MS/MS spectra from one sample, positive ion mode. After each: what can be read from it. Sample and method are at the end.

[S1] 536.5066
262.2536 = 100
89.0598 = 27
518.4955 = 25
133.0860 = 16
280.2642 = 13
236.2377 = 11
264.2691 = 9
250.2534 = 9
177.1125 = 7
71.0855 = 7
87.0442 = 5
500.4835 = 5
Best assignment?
A weak lead: Cer 34:2;O2, C34H65NO3, [M+H]+. (p = 0.55) The spectrum may be mixed. RT = 410 s Energy setting: 35.

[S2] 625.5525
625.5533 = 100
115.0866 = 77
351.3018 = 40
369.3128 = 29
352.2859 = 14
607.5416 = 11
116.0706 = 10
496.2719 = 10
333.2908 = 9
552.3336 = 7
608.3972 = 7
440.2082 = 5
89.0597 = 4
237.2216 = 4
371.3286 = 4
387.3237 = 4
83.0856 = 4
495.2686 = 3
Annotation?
Mass differences fit H2O to 607.5416. [M+H]+ of C37H72N2O5; a weak lead is CCCCCCCCCCCCCCCC(=O)OC(CCCCCCCCCCCCC)CC(=O)NC(CCCN)C(=O)O or something close to it. Likely class: Carboxylic acids and derivatives. (p = 0.52). RT = 411 s Energy setting: 35.
Chance of each structure for C37H72N2O5 [M+H]+: CCCCCCCCCCCCCCCC(=O)OC(CCCCCCCCCCCCC)CC(=O)NC(CCCN)C(=O)O, p=0.42; CCCCCCCCCCCCCCCC(=O)OC(CCCCCCCC)CCCCCCC(=O)NC(CCCN)C(=O)O, p=0.04; something else, p=0.54

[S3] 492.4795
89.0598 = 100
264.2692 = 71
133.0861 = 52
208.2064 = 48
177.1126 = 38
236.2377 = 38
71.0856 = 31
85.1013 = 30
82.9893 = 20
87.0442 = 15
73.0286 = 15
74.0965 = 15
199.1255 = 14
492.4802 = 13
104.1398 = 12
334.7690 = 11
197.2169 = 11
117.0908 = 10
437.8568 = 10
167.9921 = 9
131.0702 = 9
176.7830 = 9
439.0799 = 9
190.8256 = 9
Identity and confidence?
A weak lead: Cer 32:1;O2, C32H63NO3, [M+H-H2O]+. A better scan would help confirm this. (p = 0.56) The spectrum may be mixed. RT = 411 s Energy setting: 35.

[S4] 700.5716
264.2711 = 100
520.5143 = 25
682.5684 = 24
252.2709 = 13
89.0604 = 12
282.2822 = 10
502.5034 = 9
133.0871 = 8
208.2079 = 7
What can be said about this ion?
Ion formula C40H78NO8+; adduct and structure open. A better scan would help confirm this. RT = 411 s Energy setting: 35.

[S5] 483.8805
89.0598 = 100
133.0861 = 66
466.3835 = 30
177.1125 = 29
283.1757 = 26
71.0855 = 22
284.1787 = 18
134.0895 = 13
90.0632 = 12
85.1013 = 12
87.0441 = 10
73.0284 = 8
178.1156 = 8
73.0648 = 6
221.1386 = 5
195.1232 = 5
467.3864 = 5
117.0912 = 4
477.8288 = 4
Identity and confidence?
By mass alone: 89.0598 C4H9O2+, 85.1013 C6H13+, 71.0855 C5H11+. Often a marker: 89.0598 (polyethylene glycol unit); isomers are possible. Formula: undetermined. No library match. The spectrum may be mixed. RT = 412 s Energy setting: 35.

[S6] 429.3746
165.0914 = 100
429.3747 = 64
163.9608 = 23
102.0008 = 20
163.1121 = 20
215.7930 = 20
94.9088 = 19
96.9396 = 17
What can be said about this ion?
Best ion formula, uncertain: C29H49O2+. A better scan would help confirm this. (p = 0.89). RT = 413 s Energy setting: 35.

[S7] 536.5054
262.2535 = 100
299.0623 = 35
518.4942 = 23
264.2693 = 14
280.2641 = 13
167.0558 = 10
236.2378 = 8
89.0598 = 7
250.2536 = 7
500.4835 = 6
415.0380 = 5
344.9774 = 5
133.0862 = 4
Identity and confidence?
A weak lead: Cer 34:2;O2, C34H65NO3, [M+H]+. (p = 0.51) The spectrum may be mixed. RT = 414 s Energy setting: 35.

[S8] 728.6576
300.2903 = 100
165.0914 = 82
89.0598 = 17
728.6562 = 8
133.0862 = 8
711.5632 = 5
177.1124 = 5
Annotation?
By mass alone: 165.0914 C10H13O2+, 89.0598 C4H9O2+. Often a marker: 89.0598 (polyethylene glycol unit); isomers are possible. Tentative formulas, best first: C47H86NO4+, score 0.84. If right, neutral C47H82O4, [M+NH4]+. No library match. The spectrum may be mixed. RT = 415 s Energy setting: 35.

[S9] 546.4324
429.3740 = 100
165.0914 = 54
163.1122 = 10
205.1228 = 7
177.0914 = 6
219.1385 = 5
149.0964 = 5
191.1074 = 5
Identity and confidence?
Best ion formula, uncertain: C37H56NO2+. (p = 0.66). RT = 415 s Energy setting: 35.

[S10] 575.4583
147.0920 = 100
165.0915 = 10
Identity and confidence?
By mass alone: 165.0915 C10H13O2+, 147.0920 C9H11N2+. Tentative formulas, best first: C38H59N2O2+, score 0.40. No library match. The spectrum may be mixed. RT = 415 s Energy setting: 35.

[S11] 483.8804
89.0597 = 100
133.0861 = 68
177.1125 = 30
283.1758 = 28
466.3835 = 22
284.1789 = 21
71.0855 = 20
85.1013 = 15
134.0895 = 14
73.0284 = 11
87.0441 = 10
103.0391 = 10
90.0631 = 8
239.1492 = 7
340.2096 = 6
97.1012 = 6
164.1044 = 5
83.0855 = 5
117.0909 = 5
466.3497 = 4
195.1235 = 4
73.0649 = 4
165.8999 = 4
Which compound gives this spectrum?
By mass alone: 89.0597 C4H9O2+, 85.1013 C6H13+, 71.0855 C5H11+. Often a marker: 89.0597 (polyethylene glycol unit); isomers are possible. Formula: undetermined. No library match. The spectrum may be mixed. RT = 416 s Energy setting: 35.

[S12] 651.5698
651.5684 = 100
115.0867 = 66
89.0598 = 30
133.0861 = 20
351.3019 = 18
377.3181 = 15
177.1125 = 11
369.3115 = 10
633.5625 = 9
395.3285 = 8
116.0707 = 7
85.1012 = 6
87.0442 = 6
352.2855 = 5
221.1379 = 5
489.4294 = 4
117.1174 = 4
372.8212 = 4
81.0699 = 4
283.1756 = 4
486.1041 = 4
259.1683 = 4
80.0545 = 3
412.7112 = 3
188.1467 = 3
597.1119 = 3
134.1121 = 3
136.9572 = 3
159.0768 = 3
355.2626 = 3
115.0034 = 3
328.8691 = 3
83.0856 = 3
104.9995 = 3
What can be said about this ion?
By mass alone: 116.0707 C5H10NO2+, 115.0867 C5H11N2O+, 89.0598 C4H9O2+. Often a marker: 89.0598 (polyethylene glycol unit); isomers are possible. Formula: undetermined. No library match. The spectrum may be mixed. RT = 416 s Energy setting: 35.

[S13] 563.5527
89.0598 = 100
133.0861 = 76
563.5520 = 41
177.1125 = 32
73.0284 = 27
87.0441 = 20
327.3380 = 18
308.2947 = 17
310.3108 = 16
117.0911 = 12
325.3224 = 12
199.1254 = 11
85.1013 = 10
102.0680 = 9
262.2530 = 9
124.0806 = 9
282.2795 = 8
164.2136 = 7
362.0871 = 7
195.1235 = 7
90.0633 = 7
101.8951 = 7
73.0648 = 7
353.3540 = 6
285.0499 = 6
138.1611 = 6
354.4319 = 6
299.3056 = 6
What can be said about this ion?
Best ion formula, uncertain: C36H71N2O2+. This ion alone may not settle the call. (p = 0.84) The spectrum may be mixed. RT = 417 s Energy setting: 35.

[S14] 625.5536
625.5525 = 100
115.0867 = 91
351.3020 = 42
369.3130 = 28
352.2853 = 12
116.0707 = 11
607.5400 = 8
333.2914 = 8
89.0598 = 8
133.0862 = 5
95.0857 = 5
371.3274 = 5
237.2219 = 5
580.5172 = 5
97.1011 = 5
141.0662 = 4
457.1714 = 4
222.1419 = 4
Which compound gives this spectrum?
[M+H]+ of C37H72N2O5; a weak lead is CCCCCCCCCCCCCCCC(=O)OC(CCCCCCCCCCCCC)CC(=O)NC(CCCN)C(=O)O or something close to it. Likely class: Carboxylic acids and derivatives. (p = 0.52). RT = 417 s Energy setting: 35.
Chance of each structure for C37H72N2O5 [M+H]+: CCCCCCCCCCCCCCCC(=O)OC(CCCCCCCCCCCCC)CC(=O)NC(CCCN)C(=O)O, p=0.42; CCCCCCCCCCCCCCCC(=O)OC(CCCCCCCC)CCCCCCC(=O)NC(CCCN)C(=O)O, p=0.04; something else, p=0.54

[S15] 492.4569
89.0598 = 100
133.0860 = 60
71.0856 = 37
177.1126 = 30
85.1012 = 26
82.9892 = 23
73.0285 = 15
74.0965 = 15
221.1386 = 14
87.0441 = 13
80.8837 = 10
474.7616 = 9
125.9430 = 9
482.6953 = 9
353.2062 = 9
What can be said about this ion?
By mass alone: 89.0598 C4H9O2+, 85.1012 C6H13+, 71.0856 C5H11+. Often a marker: 89.0598 (polyethylene glycol unit); isomers are possible. Formula: undetermined. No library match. The spectrum may be mixed. RT = 418 s Energy setting: 35.

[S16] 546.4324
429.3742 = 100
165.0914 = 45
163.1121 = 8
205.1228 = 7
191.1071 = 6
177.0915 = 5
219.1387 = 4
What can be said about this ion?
Best ion formula, uncertain: C37H56NO2+. (p = 0.66). RT = 418 s Energy setting: 35.

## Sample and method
Organism: Homo sapiens
Instrument: Obitrap ID-X Tribrid
Time: 219 days post-mortem
Clinical group: deceased body donor
Method: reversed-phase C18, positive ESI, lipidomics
Decomposition stage: Skeletonised
Material: tibial bone
Data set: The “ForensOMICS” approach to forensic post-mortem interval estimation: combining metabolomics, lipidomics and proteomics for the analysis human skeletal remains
